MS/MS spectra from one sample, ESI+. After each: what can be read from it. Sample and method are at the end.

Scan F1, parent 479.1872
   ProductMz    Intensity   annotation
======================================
     138.055          100   C7H8NO2+
     139.059           33
     126.055           30   C6H8NO2+
     204.087           24  C8H14NO5+
     168.066           18  C8H10NO3+
     186.076           17  C8H12NO4+
     140.060           17
     144.066           16  C6H10NO3+
     206.092           15
     205.090           14
      84.045           12    C4H6NO+
      96.045           10    C5H6NO+
     127.059            7
      98.061            6    C5H8NO+
     187.079            6
     169.069            6
     170.070            5
     188.080            5
     110.072            4
     146.071            4
     145.070            3
     128.061            3
      85.049            3
      70.066            3
      97.049            3
-> Likely (NAG)(NAM)-None, CC(=O)NC1C(OC2C(CO)OC(O)C(NC(C)=O)C2OC(C)C(=O)O)OC(CO)C(O)C1O or a close isomer (C19H32N2O13, [M+H-H2O]+). Likely class: Organooxygen compounds. Retention 217 s.
Chance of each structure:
(NAG)(NAM)-None, CC(=O)NC1C(OC2C(CO)OC(O)C(NC(C)=O)C2OC(C)C(=O)O)OC(CO)C(O)C1O as [M+H-H2O]+, p=0.12
(NAG)(anNAM)-None, CC(=O)NC1C(OC2C3COC(O3)C(NC(C)=O)C2OC(C)C(=O)O)OC(CO)C(O)C1O as [M+H]+, p=0.04
other, p=0.84

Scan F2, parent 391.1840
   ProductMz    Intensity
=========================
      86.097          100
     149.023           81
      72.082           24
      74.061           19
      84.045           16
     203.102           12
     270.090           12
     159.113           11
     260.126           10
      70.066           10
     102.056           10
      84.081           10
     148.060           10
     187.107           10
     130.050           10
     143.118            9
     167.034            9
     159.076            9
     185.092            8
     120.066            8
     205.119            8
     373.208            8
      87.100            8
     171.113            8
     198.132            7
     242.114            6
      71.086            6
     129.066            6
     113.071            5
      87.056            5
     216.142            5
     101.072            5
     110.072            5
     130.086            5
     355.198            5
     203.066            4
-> By mass alone: 171.113 C8H15N2O2+, 159.113 C7H15N2O2+, 159.076 C6H11N2O3+, 143.118 C7H15N2O+, 130.050 C5H8NO3+, 129.066 C5H9N2O2+, 120.066 C4H10NO3+, 113.071 C5H9N2O+, 102.056 C4H8NO2+, 86.097 C5H12N+, 84.081 C5H10N+, 84.045 C4H6NO+, 74.061 C3H8NO+. Retention 207 s.

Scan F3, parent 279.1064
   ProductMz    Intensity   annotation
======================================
     279.108          100  precursor
      70.066           68     C4H8N+
     219.057           33
     201.046            3
     173.052            2
      98.061            2
     119.016            2
     126.037            1
-> Ion formula probably C10H16N4NaO4+. This ion alone may not settle the call. Retention 209 s.

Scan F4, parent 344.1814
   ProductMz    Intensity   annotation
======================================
      70.066          100     C4H8N+
     118.087           48  C5H12NO2+
     181.097           47 C9H13N2O2+ loss of C6H13NO4
     209.092           42 C10H13N2O3+ loss of C5H13NO3
      72.081           36    C4H10N+
      84.045           19    C4H6NO+
     215.139           10 C10H19N2O3+ loss of C5H7NO3
     245.113            9 C10H17N2O5+ loss of C5H9NO
     326.171            5 C15H24N3O5+ loss of H2O
     102.055            4
     344.183            3  precursor
     231.117            2
-> Tentatively Glu-Val-Pro, CC(C)C(NC(=O)C(N)CCC(=O)O)C(=O)N1CCCC1C(=O)O or a related isomer (C15H25N3O6, [M+H]+). Retention 218 s.
Chance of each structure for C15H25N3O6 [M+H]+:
Glu-Pro-Val, CC(C)C(NC(=O)C1CCCN1C(=O)C(N)CCC(=O)O)C(=O)O, p=0.25
Glu-Val-Pro, CC(C)C(NC(=O)C(N)CCC(=O)O)C(=O)N1CCCC1C(=O)O, p=0.12
other, p=0.63

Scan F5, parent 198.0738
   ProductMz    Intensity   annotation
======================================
     198.074          100  precursor
     138.030           70
     180.063           42 C7H11NNaO3+ loss of H2O
      86.061           19 C4H8NO+ loss of C3H5NaO3
     152.071           18
     155.057           17
      70.066           15 C4H8N+ loss of C3H5NaO4
     156.041           11
      84.081            9 C5H10N+ loss of C2H3NaO4
     127.050            9
     110.072            8
     110.060            7 C6H8NO+ loss of CH5NaO3
     120.081            7
     113.071            7
     170.118            7
      96.045            7 C5H6NO+ loss of C2H7NaO3
      84.045            6 C4H6NO+ loss of C3H7NaO3
     180.102            6
     152.107            6
     134.060            6
     124.040            5 C6H6NO2+ loss of CH7NaO2
     126.054            5 C6H8NO2+ loss of CH5NaO2
     168.063            5 C6H11NNaO3+ loss of CH2O
     114.055            5 C5H8NO2+ loss of C2H5NaO2
      95.024            5
      86.097            5 C5H12N+ loss of C2HNaO4
      72.081            5 C4H10N+ loss of C3H3NaO4
     110.097            5
      91.055            4 C7H7+ loss of H6NNaO4
     124.076            4 C7H10NO+ loss of H3NaO3
     136.075            4
     174.985            4
      80.050            4 C5H6N+ loss of C2H7NaO4
      85.029            4 C4H5O2+ loss of C3H8NNaO2
     129.103            4
      95.061            4
-> Ion formula probably C7H13NNaO4+. This ion alone may not settle the call. Retention 215 s.

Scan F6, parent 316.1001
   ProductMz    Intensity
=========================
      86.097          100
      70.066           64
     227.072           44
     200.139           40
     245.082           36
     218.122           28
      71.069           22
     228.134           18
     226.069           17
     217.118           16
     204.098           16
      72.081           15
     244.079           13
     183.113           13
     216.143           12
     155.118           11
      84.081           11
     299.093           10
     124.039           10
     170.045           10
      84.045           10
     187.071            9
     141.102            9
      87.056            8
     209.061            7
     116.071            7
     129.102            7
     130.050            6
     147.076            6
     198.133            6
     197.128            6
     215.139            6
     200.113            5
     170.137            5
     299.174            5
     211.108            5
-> Likely N-Acetylmuramic Acid, CC(=O)NC1C(O)OC(CO)C(O)C1OC(C)C(=O)O or a close isomer (C11H19NO8, [M+Na]+). Retention 203 s.

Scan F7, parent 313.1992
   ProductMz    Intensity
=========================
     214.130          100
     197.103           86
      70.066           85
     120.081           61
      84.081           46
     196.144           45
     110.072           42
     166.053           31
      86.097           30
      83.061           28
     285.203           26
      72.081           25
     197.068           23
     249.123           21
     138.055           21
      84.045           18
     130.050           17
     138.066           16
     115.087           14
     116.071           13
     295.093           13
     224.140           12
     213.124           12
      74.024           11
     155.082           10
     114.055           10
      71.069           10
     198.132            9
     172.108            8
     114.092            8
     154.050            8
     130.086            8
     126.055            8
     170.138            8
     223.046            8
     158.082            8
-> By mass alone: 172.108 C7H14N3O2+, 138.066 C6H8N3O+, 120.081 C8H10N+, 115.087 C5H11N2O+, 114.092 C6H12NO+, 110.072 C5H8N3+, 86.097 C5H12N+, 84.081 C5H10N+, 83.061 C4H7N2+, 74.024 C2H4NO2+, 72.081 C4H10N+, 70.066 C4H8N+. Retention 214 s.

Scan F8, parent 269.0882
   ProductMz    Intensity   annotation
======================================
     137.046          100 C5H5N4O+ loss of C5H8O4
     110.072           54 C5H8N3+ loss of C5H5NO5
     156.077           27 C6H10N3O2+ loss of C4H3NO3
      70.066           12 C4H8N+ loss of C6H5N3O5
     136.076           11 C8H10NO+ loss of C2H3N3O4
     254.178           11
      84.081            9 C5H10N+ loss of C5H3N3O5
      86.097            8
     251.152            6
     152.071            5 C8H10NO2+ loss of C2H3N3O3
     169.095            4
     251.102            4
     120.081            4
     136.063            4
      84.045            3
      72.081            3
     130.086            3
     239.154            3
     223.155            3
     182.081            3
     223.107            3
     129.103            3
     138.055            3
     134.060            2
     165.055            2
     127.050            2
     166.061            2
      93.045            2
     178.134            2
      83.061            2
     253.170            2
     147.113            2
      74.061            2
-> [M+H]+ of C10H12N4O5, probably Inosine, O=c1nc[nH]c2c1ncn2C1OC(CO)C(O)C1O. Likely class: Purine nucleosides. Retention 207 s.
Chance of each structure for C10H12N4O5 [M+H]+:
Inosine, O=c1nc[nH]c2c1ncn2C1OC(CO)C(O)C1O, p=0.75
Allopurinol riboside, OCC1OC(n2ncc3c(O)ncnc32)C(O)C1O, p=0.04
other, p=0.21

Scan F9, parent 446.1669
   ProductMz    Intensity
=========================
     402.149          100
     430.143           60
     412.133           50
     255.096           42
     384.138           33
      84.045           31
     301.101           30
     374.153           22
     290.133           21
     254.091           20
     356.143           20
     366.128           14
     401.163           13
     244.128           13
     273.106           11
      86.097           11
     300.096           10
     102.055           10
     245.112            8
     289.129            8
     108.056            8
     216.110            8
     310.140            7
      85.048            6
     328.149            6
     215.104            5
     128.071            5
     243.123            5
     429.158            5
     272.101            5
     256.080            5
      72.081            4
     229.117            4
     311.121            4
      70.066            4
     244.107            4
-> By mass alone: 128.071 C6H10NO2+, 108.056 C5H6N3+, 102.055 C4H8NO2+, 86.097 C5H12N+, 84.045 C4H6NO+. Retention 210 s.

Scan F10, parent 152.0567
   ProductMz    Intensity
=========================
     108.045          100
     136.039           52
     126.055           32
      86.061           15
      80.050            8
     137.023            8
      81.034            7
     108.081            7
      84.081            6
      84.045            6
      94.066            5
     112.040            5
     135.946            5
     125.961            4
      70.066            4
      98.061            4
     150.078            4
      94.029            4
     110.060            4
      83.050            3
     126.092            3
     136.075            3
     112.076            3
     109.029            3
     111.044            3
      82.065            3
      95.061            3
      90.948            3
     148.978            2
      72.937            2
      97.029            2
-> Ion formula probably C5H6N5O+. This scan alone may not settle the call. Much of the strong signal is not assigned to this ion. Retention 212 s.

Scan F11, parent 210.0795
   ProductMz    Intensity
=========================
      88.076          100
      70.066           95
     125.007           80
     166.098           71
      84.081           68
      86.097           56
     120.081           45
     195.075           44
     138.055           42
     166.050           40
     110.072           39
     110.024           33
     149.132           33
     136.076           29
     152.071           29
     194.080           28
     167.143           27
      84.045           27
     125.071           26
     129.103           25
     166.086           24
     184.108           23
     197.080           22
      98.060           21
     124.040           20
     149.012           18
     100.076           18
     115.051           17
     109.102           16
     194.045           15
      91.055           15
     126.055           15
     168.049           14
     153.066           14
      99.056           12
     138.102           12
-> Ion formula probably C7H16NO4S+. This scan alone may not settle the call. Retention 203 s.

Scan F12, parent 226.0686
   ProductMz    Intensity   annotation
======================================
      86.097          100 C5H12N+ loss of C3HNaO5
     139.033           29
     129.102           21
     200.078           16
      70.066           14 C4H8N+ loss of C4H5NaO5
      84.081           14 C5H10N+ loss of C3H3NaO5
      72.081           13 C4H10N+ loss of C4H3NaO5
     183.113           11
     155.118           11
      87.056           11
     141.102           10
      84.045            9 C4H6NO+ loss of C4H7NaO4
     169.097            8
     182.154            7
     110.072            7
     182.042            7 C6H9NNaO4+ loss of C2H4O
     157.061            6
     200.138            6
     216.045            6
     114.092            6 C6H12NO+ loss of C2HNaO4
     115.051            6
     147.117            5
     164.070            5
      98.061            5 C5H8NO+ loss of C3H5NaO4
     100.040            5 C4H6NO2+ loss of C4H7NaO3
     138.092            5
     138.055            5 C7H8NO2+ loss of CH5NaO3
     165.127            5
     182.081            4
     152.071            4 C8H10NO2+ loss of H3NaO3
     190.029            4
     123.117            4
     107.086            4
     210.076            4
      96.045            4
     125.071            4
-> Ion formula probably C8H13NNaO5+. This ion alone may not settle the call. Retention 217 s.

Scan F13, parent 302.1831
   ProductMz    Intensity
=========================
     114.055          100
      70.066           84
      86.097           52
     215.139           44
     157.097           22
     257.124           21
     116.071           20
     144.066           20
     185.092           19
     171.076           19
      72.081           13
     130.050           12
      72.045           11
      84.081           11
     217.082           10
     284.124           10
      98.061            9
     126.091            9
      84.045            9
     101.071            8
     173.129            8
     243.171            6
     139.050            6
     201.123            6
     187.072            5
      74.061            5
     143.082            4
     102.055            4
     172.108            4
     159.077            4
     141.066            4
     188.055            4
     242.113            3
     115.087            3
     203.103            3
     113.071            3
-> By mass alone: 173.129 C8H17N2O2+, 171.076 C7H11N2O3+, 157.097 C7H13N2O2+, 139.050 C6H7N2O2+, 126.091 C7H12NO+, 116.071 C5H10NO2+, 114.055 C5H8NO2+, 101.071 C4H9N2O+, 98.061 C5H8NO+, 86.097 C5H12N+, 84.081 C5H10N+, 84.045 C4H6NO+, 72.081 C4H10N+, 72.045 C3H6NO+, 70.066 C4H8N+. Retention 211 s.

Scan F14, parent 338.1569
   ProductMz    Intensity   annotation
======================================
     150.077          100
     338.157           16  precursor
     128.071           10  C6H10NO2+
     192.088            7 C8H10N5O+ loss of C5H10N2O3
      86.061            7    C4H8NO+
      98.060            3
      97.029            3
     189.087            2
     100.076            2
-> C13H20N7O4+; most likely C13H19N7O4 as [M+H]+. No structure assigned. Likely class: Purine nucleosides. Retention 208 s.

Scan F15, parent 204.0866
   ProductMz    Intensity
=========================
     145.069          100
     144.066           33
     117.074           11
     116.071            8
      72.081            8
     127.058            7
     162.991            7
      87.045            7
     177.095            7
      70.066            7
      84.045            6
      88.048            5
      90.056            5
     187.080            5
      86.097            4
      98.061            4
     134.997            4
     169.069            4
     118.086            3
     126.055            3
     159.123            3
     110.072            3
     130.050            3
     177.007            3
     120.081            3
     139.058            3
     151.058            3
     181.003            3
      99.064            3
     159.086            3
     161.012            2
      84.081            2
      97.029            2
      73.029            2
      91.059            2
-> C8H14NO5+; most likely C8H13NO5 as [M+H]+. No structure assigned. Much of the strong signal is not assigned to this ion. Retention 204 s.

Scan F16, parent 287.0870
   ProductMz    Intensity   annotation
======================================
      86.097          100    C5H12N+
     175.119           91
      70.066           65     C4H8N+
      72.081           30    C4H10N+
     116.071           23 C5H10NO2+ loss of C6H5NO5
     158.093           23
     185.165           23
     156.113           19
     271.176           16
     246.080           13
     112.087           11
     252.160           11
     130.098            9
      84.081            9    C5H10N+
     270.171            8
      84.045            8    C4H6NO+
     115.087            7 C5H11N2O+ loss of C6H4O6
     213.160            7
     130.087            6 C6H12NO2+ loss of C5H3NO5
     128.107            6
     229.154            6
     157.108            5
      74.061            4    C3H8NO+
     253.165            4
     126.055            4
      98.061            4
     102.055            3
     187.108            3
     224.165            3
     189.124            3
     141.066            3
     158.118            3
      97.077            3
     270.108            3
     245.078            3
     110.072            3
-> C11H15N2O7+; most likely C11H14N2O7 as [M+H]+. No structure assigned. This scan alone may not settle the call. Retention 210 s.

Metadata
Species: Streptomyces clavuligerus
Acquired on: Q Exactive
Study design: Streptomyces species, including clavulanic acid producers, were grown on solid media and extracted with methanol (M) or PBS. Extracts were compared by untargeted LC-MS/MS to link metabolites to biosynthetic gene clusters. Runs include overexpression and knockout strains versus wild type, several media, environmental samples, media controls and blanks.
Genotype: nocE overexpression
Extract: methanol
Dataset: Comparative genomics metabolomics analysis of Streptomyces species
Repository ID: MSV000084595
